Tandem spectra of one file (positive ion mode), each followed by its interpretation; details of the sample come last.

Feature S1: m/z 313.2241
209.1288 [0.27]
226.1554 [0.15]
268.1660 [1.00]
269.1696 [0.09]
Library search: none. Ranked ion formulas (unconfirmed): C15H29N4O3+, score 0.43. Precursor loses C2H7N to 268.1660. Retention time: 65 s.

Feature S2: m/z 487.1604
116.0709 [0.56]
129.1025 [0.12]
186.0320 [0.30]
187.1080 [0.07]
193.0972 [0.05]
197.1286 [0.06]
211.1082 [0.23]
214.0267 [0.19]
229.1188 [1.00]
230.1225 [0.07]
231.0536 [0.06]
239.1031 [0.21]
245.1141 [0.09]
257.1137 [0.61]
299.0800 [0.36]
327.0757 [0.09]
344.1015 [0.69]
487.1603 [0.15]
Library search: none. Ranked ion formulas (unconfirmed): C26H23N4O6+, score 0.40; C17H31N2O12S+, score 0.12. Low-mass fragments fit 129.1025 C6H13N2O+, 116.0709 C5H10NO2+. Retention time: 90 s.

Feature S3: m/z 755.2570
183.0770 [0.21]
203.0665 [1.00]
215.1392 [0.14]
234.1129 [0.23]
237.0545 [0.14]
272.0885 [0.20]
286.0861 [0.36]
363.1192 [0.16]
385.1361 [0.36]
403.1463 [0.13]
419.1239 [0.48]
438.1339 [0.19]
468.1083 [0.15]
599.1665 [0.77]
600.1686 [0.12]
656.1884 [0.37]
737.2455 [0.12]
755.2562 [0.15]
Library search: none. Ranked ion formulas (unconfirmed): C42H40N2NaO10+, score 0.28; C39H39N4O12+, score 0.11. Precursor loses H2O to 737.2455. Retention time: 106 s.

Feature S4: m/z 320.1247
130.0653 [0.27] <C9H8N+ (loss of C6H10N2O5)>
132.0809 [0.12] <C9H10N+ (loss of C6H8N2O5)>
143.0453 [0.17] <C5H7N2O3+ (loss of C10H11NO2)>
146.0602 [0.05] <C9H8NO+ (loss of C6H10N2O4)>
159.0919 [0.05] <C10H11N2+ (loss of C5H7NO5)>
187.0868 [0.06] <C11H11N2O+ (loss of C4H7NO4)>
188.0708 [1.00] <C11H10NO2+ (loss of C4H8N2O3)>
189.0741 [0.05]
205.0974 [0.46] <C11H13N2O2+ (loss of C4H5NO3)>
239.0818 [0.04] <C14H11N2O2+ (loss of CH7NO3)>
243.0767 [0.16] <C13H11N2O3+ (loss of C2H7NO2)>
256.1083 [0.07] <C14H14N3O2+ (loss of CH2O2 + H2O)>
260.1033 [0.09] <C13H14N3O3+ (loss of C2H4O2)>
274.1189 [0.32] <C14H16N3O3+ (loss of CH2O2)>
284.1033 [0.09] <C15H14N3O3+ (loss of 2 H2O)>
285.0873 [0.24] <C15H13N2O4+ (loss of H2O + NH3)>
302.1139 [0.15] <C15H16N3O4+ (loss of H2O)>
320.1245 [0.12] <C15H18N3O5+ precursor>
[M+H]+ of C15H17N3O5; a weak lead is aspartyltryptophan, NC(CC(=O)O)C(=O)NC(Cc1c[nH]c2ccccc12)C(=O)O or something close to it. Confidence 0.56. Retention time: 106 s.
Ranked candidates for C15H17N3O5 [M+H]+: aspartyltryptophan, NC(CC(=O)O)C(=O)NC(Cc1c[nH]c2ccccc12)C(=O)O: 56% | NC(CC(=O)NC(Cc1c[nH]c2ccccc12)C(=O)O)C(=O)O: 4% | none of these: 40%

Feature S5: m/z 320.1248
120.0810 [0.19] <C8H10N+>
130.0654 [0.23] <C9H8N+ (loss of C6H10N2O5)>
132.0810 [0.14] <C9H10N+ (loss of C6H8N2O5)>
143.0454 [0.19] <C5H7N2O3+ (loss of C10H11NO2)>
159.0920 [0.14] <C10H11N2+ (loss of C5H7NO5)>
166.0865 [0.06] <C9H12NO2+ (loss of C6H6N2O3)>
175.0869 [0.06] <C10H11N2O+ (loss of C5H7NO4)>
187.0869 [0.07] <C11H11N2O+ (loss of C4H7NO4)>
188.0709 [1.00] <C11H10NO2+ (loss of C4H8N2O3)>
189.0743 [0.06]
205.0975 [0.46] <C11H13N2O2+ (loss of C4H5NO3)>
243.0768 [0.10] <C13H11N2O3+ (loss of C2H7NO2)>
256.1085 [0.11] <C14H14N3O2+ (loss of CH2O2 + H2O)>
274.1192 [0.46] <C14H16N3O3+ (loss of CH2O2)>
284.1034 [0.10] <C15H14N3O3+ (loss of 2 H2O)>
285.0875 [0.15] <C15H13N2O4+ (loss of H2O + NH3)>
302.1143 [0.12] <C15H16N3O4+ (loss of H2O)>
320.1254 [0.15] <C15H18N3O5+ precursor>
[M+H]+ of C15H17N3O5; a weak lead is aspartyltryptophan, NC(CC(=O)O)C(=O)NC(Cc1c[nH]c2ccccc12)C(=O)O or something close to it. Likely class: Carboxylic acids and derivatives. Confidence 0.55. Retention time: 117 s.
Ranked candidates for C15H17N3O5 [M+H]+: aspartyltryptophan, NC(CC(=O)O)C(=O)NC(Cc1c[nH]c2ccccc12)C(=O)O: 55% | NC(CC(=O)NC(Cc1c[nH]c2ccccc12)C(=O)O)C(=O)O: 4% | none of these: 41%

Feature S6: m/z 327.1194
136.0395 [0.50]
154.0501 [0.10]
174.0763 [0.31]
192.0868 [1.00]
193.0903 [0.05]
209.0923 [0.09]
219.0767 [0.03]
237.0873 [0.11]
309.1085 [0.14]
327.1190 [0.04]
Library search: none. Ranked ion formulas (unconfirmed): C14H19N2O7+, score 0.74. Top candidate: [M+H]+ of C14H18N2O7. Under C14H19N2O7+: main product ions: 309.1085 C14H17N2O6+, 237.0873 C11H13N2O4+, 209.0923 C10H13N2O3+, 192.0868 C7H14NO5+, 174.0763 C7H12NO4+, 154.0501 C7H8NO3+, 136.0395 C7H6NO2+. Precursor loses H2O to 309.1085. Retention time: 120 s.

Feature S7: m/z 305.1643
112.0759 [0.68] <C6H10NO+ (loss of C14H11N)>
112.0870 [0.08]
113.0792 [0.02]
158.0927 [0.05]
188.0709 [0.02]
208.0972 [0.11]
259.1444 [0.07]
259.1561 [0.03]
262.1555 [0.17]
287.1392 [0.04]
288.1344 [0.07]
305.1630 [1.00] <C20H21N2O+ precursor>
Tentative composition C20H21N2O+. Confidence 0.51. Retention time: 123 s.

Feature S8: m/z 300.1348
130.0653 [0.03]
139.0869 [0.08] <C7H11N2O+ (loss of C9H7NO2)>
143.0944 [0.04]
155.0818 [0.14] <C7H11N2O2+ (loss of C9H7NO)>
157.0763 [0.11] <C10H9N2+ (loss of C6H9NO3)>
167.0818 [0.14] <C8H11N2O2+ (loss of C8H7NO)>
175.0869 [0.19] <C10H11N2O+ (loss of C6H7NO2)>
179.0818 [0.07] <C9H11N2O2+ (loss of C7H7NO)>
185.0712 [0.04]
254.1293 [0.20] <C15H16N3O+ (loss of CH2O2)>
255.1133 [0.13] <C15H15N2O2+ (loss of CH3NO)>
272.1398 [0.03]
282.1243 [1.00] <C16H16N3O2+ (loss of H2O)>
283.1083 [0.30] <C16H15N2O3+ (loss of NH3)>
283.1273 [0.10]
300.1348 [0.53] <C16H18N3O3+ precursor>
[M+H]+ of C16H17N3O3; a weak lead is O=C1C2CC3(O)c4ccccc4NC3N2C(=O)C2CCCN12 or something close to it. Confidence 0.50. Retention time: 132 s.
Ranked candidates for C16H17N3O3 [M+H]+: O=C1C2CC3(O)c4ccccc4NC3N2C(=O)C2CCCN12: 29% | none of these: 71%

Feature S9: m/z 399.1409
136.0396 [0.34] <C7H6NO2+>
154.0501 [0.08] <C7H8NO3+>
164.0345 [1.00] <C8H6NO3+>
165.0378 [0.04]
182.0451 [0.19] <C8H8NO4+>
200.0921 [0.03]
209.0924 [0.06] <C10H13N2O3+ (loss of C7H10O6)>
218.1028 [0.03]
219.0768 [0.03]
236.1132 [0.03]
237.0874 [0.23] <C11H13N2O4+ (loss of C6H10O5)>
265.0824 [0.08] <C12H13N2O5+ (loss of C5H10O4)>
335.1244 [0.04]
353.1349 [0.03]
363.1194 [0.04]
381.1296 [0.03]
Ion C17H23N2O9+, likely [M+H]+ of C17H22N2O9; structure open. Confidence 0.87. Retention time: 166 s.

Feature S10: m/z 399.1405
102.0550 [0.05] <C4H8NO2+>
136.0394 [0.28] <C7H6NO2+>
154.0500 [0.05] <C7H8NO3+>
164.0343 [1.00] <C8H6NO3+>
165.0376 [0.06]
182.0449 [0.14] <C8H8NO4+>
237.0872 [0.13] <C11H13N2O4+ (loss of C6H10O5)>
265.0821 [0.10] <C12H13N2O5+ (loss of C5H10O4)>
335.1240 [0.03]
363.1189 [0.05] <C17H19N2O7+ (loss of 2 H2O)>
Ion C17H23N2O9+, likely [M+H]+ of C17H22N2O9; structure open. Confidence 0.87. Retention time: 173 s.

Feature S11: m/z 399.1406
102.0551 [0.11] <C4H8NO2+>
120.0657 [0.04] <C4H10NO3+>
136.0395 [0.27] <C7H6NO2+>
154.0501 [0.06] <C7H8NO3+>
164.0345 [1.00] <C8H6NO3+>
165.0378 [0.05]
182.0451 [0.19] <C8H8NO4+>
209.0924 [0.06] <C10H13N2O3+ (loss of C7H10O6)>
219.0768 [0.04]
229.1551 [0.19]
237.0874 [0.28] <C11H13N2O4+ (loss of C6H10O5)>
247.0717 [0.03]
265.0824 [0.21] <C12H13N2O5+ (loss of C5H10O4)>
283.0929 [0.06] <C12H15N2O6+ (loss of C5H8O3)>
335.1243 [0.03]
363.1192 [0.05] <C17H19N2O7+ (loss of 2 H2O)>
Ion C17H23N2O9+, likely [M+H]+ of C17H22N2O9; structure open. Confidence 0.86. Retention time: 178 s.

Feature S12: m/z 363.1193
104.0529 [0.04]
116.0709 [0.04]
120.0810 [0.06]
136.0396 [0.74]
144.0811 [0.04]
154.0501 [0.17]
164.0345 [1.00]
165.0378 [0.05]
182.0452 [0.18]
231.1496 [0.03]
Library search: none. Ranked ion formulas (unconfirmed): C17H19N2O7+, score 0.75. Top candidate: [M+H]+ of C17H18N2O7. Under C17H19N2O7+: assigned ions: 182.0452 C8H8NO4+, 164.0345 C8H6NO3+, 154.0501 C7H8NO3+, 136.0396 C7H6NO2+, 120.0810 C8H10N+. Retention time: 179 s.

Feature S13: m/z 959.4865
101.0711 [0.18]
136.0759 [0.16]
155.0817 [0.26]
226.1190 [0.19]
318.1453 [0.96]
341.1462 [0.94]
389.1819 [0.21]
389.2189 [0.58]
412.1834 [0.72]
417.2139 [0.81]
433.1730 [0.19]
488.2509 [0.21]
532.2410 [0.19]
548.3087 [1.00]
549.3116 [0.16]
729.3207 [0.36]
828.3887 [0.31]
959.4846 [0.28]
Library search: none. No confident formula. Low-mass fragments fit 155.0817 C7H11N2O2+, 136.0759 C8H10NO+, 101.0711 C4H9N2O+. Commonly read as 136.0759 (tyrosine immonium), though other structures fit. Retention time: 182 s.

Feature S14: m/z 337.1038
101.0598 [0.10] <C5H9O2+>
115.0756 [0.14] <C6H11O2+>
120.0809 [0.09] <C8H10N+>
123.0805 [0.15] <C8H11O+>
136.0395 [0.14] <C7H6NO2+>
142.1231 [0.23]
164.0344 [0.09] <C8H6NO3+ (loss of C7H11NO4)>
219.0769 [0.22] <C11H11N2O3+ (loss of C4H6O4)>
237.0872 [0.50] <C11H13N2O4+ (loss of C4H4O3)>
247.0714 [0.15] <C12H11N2O4+ (loss of C3H6O3)>
265.0825 [0.10] <C12H13N2O5+ (loss of C3H4O2)>
277.1556 [0.14]
291.1342 [0.15]
302.1509 [0.13]
309.1085 [1.00] <C14H17N2O6+ (loss of CO)>
319.1291 [0.24]
320.1612 [0.21]
337.1033 [0.23] <C15H17N2O7+ precursor>
Tentative composition C15H17N2O7+. This ion alone may not settle the call. Confidence 0.81. Retention time: 197 s.

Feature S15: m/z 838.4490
155.0817 [0.07] <C7H11N2O2+>
183.1496 [0.20] <C10H19N2O+>
217.1340 [0.06] <C13H17N2O+>
230.1140 [0.35]
245.1289 [0.07] <C14H17N2O2+>
252.1345 [0.13] <C12H18N3O3+>
337.2241 [0.83] <C17H29N4O3+>
365.2191 [0.97]
366.2223 [0.08]
467.2659 [0.07]
577.2988 [0.27]
581.3463 [0.10]
594.3259 [1.00]
595.3283 [0.14]
609.3416 [0.22]
741.3940 [0.06] <C36H53N8O9+ (loss of C5H7NO)>
821.4188 [0.10] <C41H57N8O10+ (loss of NH3)>
838.4472 [0.45] <C41H60N9O10+ precursor>
[M+H]+ of C41H59N9O10; a weak lead is CCC(C)C(NC(=O)C1CCCN1C(=O)CNC(=O)C1CCCN1C(=O)C(Cc1ccccc1)NC(=O)C1CCCN1)C(=O)N1CCCC1C(=O)NC(CC(N)=O)C(=O)O or something close to it. Likely class: Peptidomimetics. Confidence 0.51. Retention time: 198 s.
Ranked candidates for C41H59N9O10 [M+H]+: CCC(C)C(NC(=O)C1CCCN1C(=O)CNC(=O)C1CCCN1C(=O)C(Cc1ccccc1)NC(=O)C1CCCN1)C(=O)N1CCCC1C(=O)NC(CC(N)=O)C(=O)O: 51% | CC(C)CC(NC(=O)C1CCCN1C(=O)CNC(=O)C1CCCN1C(=O)C(Cc1ccccc1)NC(=O)C1CCCN1)C(=O)N1CCCC1C(=O)NC(CC(N)=O)C(=O)O (in silico): 5% | none of these: 44%

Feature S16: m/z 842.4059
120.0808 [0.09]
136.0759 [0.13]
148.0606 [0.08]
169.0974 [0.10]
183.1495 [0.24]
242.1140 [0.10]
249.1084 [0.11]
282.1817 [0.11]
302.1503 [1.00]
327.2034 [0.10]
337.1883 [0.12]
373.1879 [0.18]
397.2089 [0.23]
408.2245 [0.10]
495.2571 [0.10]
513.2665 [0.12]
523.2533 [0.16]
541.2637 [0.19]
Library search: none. No confident formula. Low-mass fragments fit 136.0759 C8H10NO+, 120.0808 C8H10N+. Retention time: 206 s.

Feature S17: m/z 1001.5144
120.0810 [0.13] <C8H10N+>
155.0818 [0.15] <C7H11N2O2+>
183.1495 [0.32] <C10H19N2O+>
230.1140 [0.58]
252.1348 [0.19] <C12H18N3O3+>
337.2240 [0.96]
365.2191 [0.99]
366.2226 [0.11]
484.2926 [0.13]
512.2867 [0.14]
528.2822 [0.17]
577.2986 [0.24]
594.3260 [1.00]
595.3286 [0.18]
741.3950 [0.22]
744.4092 [0.26]
772.4043 [0.41]
1001.5114 [0.46] <C50H69N10O12+ precursor>
[M+H]+ of C50H68N10O12; a weak lead is CCC(C)C(NC(=O)C1CCCN1C(=O)CNC(=O)C1CCCN1C(=O)C(Cc1ccccc1)NC(=O)C1CCCN1C(=O)C(N)Cc1ccc(O)cc1)C(=O)N1CCCC1C(=O)NC(CC(N)=O)C(=O)O or something close to it. Likely class: Carboxylic acids and derivatives. Confidence 0.51. Retention time: 212 s.
Ranked candidates for C50H68N10O12 [M+H]+: CCC(C)C(NC(=O)C1CCCN1C(=O)CNC(=O)C1CCCN1C(=O)C(Cc1ccccc1)NC(=O)C1CCCN1C(=O)C(N)Cc1ccc(O)cc1)C(=O)N1CCCC1C(=O)NC(CC(N)=O)C(=O)O: 38% | none of these: 62%

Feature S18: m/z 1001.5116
120.0810 [0.14] <C8H10N+>
136.0759 [0.15] <C8H10NO+>
155.0816 [0.17] <C7H11N2O2+>
183.1493 [0.29] <C10H19N2O+>
230.1140 [0.43]
233.1285 [0.11] <C13H17N2O2+>
337.2242 [0.86] <C17H29N4O3+>
365.2192 [0.89]
528.2811 [0.11]
577.3002 [0.18]
594.3262 [1.00]
595.3311 [0.16]
741.3966 [0.19]
744.4083 [0.28]
745.4116 [0.11]
772.4035 [0.35]
984.4830 [0.17] <C50H66N9O12+ (loss of NH3)>
1001.5115 [0.45] <C50H69N10O12+ precursor>
[M+H]+ of C50H68N10O12; a weak lead is CCC(C)C(NC(=O)C1CCCN1C(=O)CNC(=O)C1CCCN1C(=O)C(Cc1ccccc1)NC(=O)C1CCCN1C(=O)C(N)Cc1ccc(O)cc1)C(=O)N1CCCC1C(=O)NC(CC(N)=O)C(=O)O or something close to it. Confidence 0.51. Retention time: 213 s.
Ranked candidates for C50H68N10O12 [M+H]+: CCC(C)C(NC(=O)C1CCCN1C(=O)CNC(=O)C1CCCN1C(=O)C(Cc1ccccc1)NC(=O)C1CCCN1C(=O)C(N)Cc1ccc(O)cc1)C(=O)N1CCCC1C(=O)NC(CC(N)=O)C(=O)O: 38% | none of these: 62%

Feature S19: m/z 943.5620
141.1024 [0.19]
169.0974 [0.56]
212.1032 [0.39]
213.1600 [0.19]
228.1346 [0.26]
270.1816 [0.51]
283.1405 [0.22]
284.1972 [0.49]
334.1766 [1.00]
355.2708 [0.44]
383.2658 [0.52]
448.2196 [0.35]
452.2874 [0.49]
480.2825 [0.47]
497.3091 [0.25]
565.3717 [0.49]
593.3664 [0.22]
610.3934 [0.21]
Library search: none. No confident formula. Low-mass fragments fit 141.1024 C7H13N2O+. Retention time: 251 s.

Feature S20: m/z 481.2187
111.0806 [0.06] <C7H11O+>
117.0548 [0.07] <C5H9O3+>
121.1014 [0.06] <C9H13+>
136.0395 [0.14] <C7H6NO2+>
139.1120 [0.09] <C9H15O+>
160.0395 [0.05] <C9H6NO2+>
167.1070 [0.19] <C10H15O2+>
178.0501 [0.53] <C9H8NO3+>
185.1175 [1.00] <C10H17O3+>
186.1208 [0.06]
196.0607 [0.10] <C9H10NO4+>
209.0924 [0.06] <C10H13N2O3+>
233.0924 [0.12] <C12H13N2O3+>
237.0872 [0.18] <C11H13N2O4+>
251.1030 [0.10] <C12H15N2O4+>
261.0874 [0.27] <C13H13N2O4+>
279.0979 [0.66] <C13H15N2O5+>
280.1011 [0.04]
Ion C23H33N2O9+, likely [M+H]+ of C23H32N2O9; structure open. This scan alone may not settle the call. Confidence 0.84. Retention time: 264 s.

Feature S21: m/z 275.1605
100.0758 [0.37] <C5H10NO+ (loss of C7H13NO4)>
101.0599 [0.03]
102.0915 [0.67] <C5H12NO+ (loss of C7H11NO4)>
118.0864 [1.00] <C5H12NO2+ (loss of C7H11NO3)>
120.0480 [0.07]
128.0708 [0.07] <C6H10NO2+ (loss of C6H13NO3)>
130.0866 [0.11] <C6H12NO2+ (loss of C6H11NO3)>
139.0754 [0.04]
144.0446 [0.03]
146.0814 [0.32] <C6H12NO3+ (loss of C6H11NO2)>
148.0970 [0.36] <C6H14NO3+ (loss of C6H9NO2)>
155.0817 [0.16] <C7H11N2O2+ (loss of C5H12O3)>
159.0807 [0.04]
193.1227 [0.04]
201.1599 [0.08] <C10H21N2O2+ (loss of C2H2O3)>
229.1551 [0.12] <C11H21N2O3+ (loss of CH2O2)>
234.1852 [0.03]
275.1620 [0.40] <C12H23N2O5+ precursor>
Ion C12H23N2O5+, likely [M+H]+ of C12H22N2O5; structure open. Likely class: Carboxylic acids and derivatives. Confidence 0.83. Retention time: 268 s.

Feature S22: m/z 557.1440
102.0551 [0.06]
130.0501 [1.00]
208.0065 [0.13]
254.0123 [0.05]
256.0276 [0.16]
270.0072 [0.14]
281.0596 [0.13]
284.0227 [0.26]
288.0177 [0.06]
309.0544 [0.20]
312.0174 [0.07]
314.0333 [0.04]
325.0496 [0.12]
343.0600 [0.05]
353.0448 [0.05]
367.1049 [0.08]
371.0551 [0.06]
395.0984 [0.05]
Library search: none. No confident formula. Low-mass fragments fit 130.0501 C5H8NO3+, 102.0551 C4H8NO2+. Retention time: 277 s.

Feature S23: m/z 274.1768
102.0916 [0.04]
129.1025 [0.64] <C6H13N2O+ (loss of C6H11NO3)>
132.1022 [0.20] <C6H14NO2+ (loss of C6H10N2O2)>
143.0818 [0.05] <C6H11N2O2+ (loss of C6H13NO2)>
160.1084 [0.82] <C6H14N3O2+ (loss of C6H10O2)>
228.1712 [1.00] <C11H22N3O2+ (loss of CH2O2)>
229.1747 [0.06]
Ion C12H24N3O4+, likely [M+H]+ of C12H23N3O4; structure open. Likely class: Carboxylic acids and derivatives. Confidence 0.85. Retention time: 283 s.

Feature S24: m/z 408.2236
101.0599 [0.42] <C5H9O2+>
105.0337 [0.15] <C7H5O+>
109.0651 [0.28] <C7H9O+>
111.0443 [0.18] <C6H7O2+>
111.0807 [0.27] <C7H11O+>
113.0599 [0.46] <C6H9O2+>
115.0756 [0.40] <C6H11O2+>
123.0807 [0.27] <C8H11O+>
127.0755 [0.21] <C7H11O2+>
131.0706 [0.20] <C6H11O3+>
136.0395 [0.29]
164.0345 [1.00] <C8H6NO3+>
182.0450 [0.23] <C8H8NO4+>
209.0924 [0.22]
219.0769 [0.16]
237.0873 [0.69]
265.0825 [0.26]
305.1134 [0.25]
Tentative composition C18H34NO9+. This scan alone may not settle the call. Confidence 0.73. Retention time: 286 s.

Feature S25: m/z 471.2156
301.1199 [0.28] <C11H22N2NaO4S+ (loss of C9H14O3)>
427.2246 [1.00] <C19H36N2NaO5S+ (loss of CO2)>
428.2278 [0.14]
471.2148 [0.06] <C20H36N2NaO7S+ precursor>
Ion C20H36N2NaO7S+, likely [M+Na]+ of C20H36N2O7S; structure open. This ion alone may not settle the call. Confidence 0.85. Retention time: 291 s.

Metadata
Species: Streptomyces sp.
Acquired on: Q Exactive
Method: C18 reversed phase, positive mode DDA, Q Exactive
Material: culture extract
Extract: methanol
Medium: ISP-2 agar
Time: 14 days
Dataset: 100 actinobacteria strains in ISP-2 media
